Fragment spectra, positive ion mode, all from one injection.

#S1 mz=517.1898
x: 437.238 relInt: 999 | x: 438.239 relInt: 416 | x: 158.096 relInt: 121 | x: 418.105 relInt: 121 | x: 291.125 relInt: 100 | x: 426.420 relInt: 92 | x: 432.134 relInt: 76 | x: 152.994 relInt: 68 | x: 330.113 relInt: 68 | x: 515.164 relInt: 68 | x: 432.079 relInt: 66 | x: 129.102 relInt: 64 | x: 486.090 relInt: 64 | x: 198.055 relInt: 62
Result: Low-mass fragments fit 158.096 C11H12N+, 129.102 C6H13N2O+. No confident formula. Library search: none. tR 145 s.

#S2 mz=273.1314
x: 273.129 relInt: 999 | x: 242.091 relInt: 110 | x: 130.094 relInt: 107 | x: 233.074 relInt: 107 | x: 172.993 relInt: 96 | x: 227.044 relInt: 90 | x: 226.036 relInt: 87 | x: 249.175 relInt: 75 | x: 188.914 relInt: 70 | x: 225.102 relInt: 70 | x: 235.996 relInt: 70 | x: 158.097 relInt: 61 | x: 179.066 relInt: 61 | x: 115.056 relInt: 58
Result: Ion formula probably C16H18NO3+. The selected precursor is its M+1 isotope peak. tR 144 s.

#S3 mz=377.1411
x: 377.141 relInt: 999 id: C14H26NaO10+ precursor | x: 319.135 relInt: 99 | x: 375.155 relInt: 16 | x: 320.138 relInt: 12 | x: 252.959 relInt: 10 | x: 207.053 relInt: 9 | x: 116.070 relInt: 8 | x: 199.780 relInt: 8 | x: 261.129 relInt: 8 id: C10H22NaO6+ | x: 354.034 relInt: 7 | x: 82.032 relInt: 7 | x: 321.119 relInt: 7 | x: 331.137 relInt: 7 | x: 319.655 relInt: 7
Result: Ion formula probably C14H26NaO10+. A better scan would help confirm this. tR 144 s.

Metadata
Organism: Homo sapiens
Instrument: maXis impact HD
Run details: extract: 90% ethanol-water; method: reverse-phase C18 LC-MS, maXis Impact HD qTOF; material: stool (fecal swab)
Title: American Gut Phase 1 - Metabolomics
MassIVE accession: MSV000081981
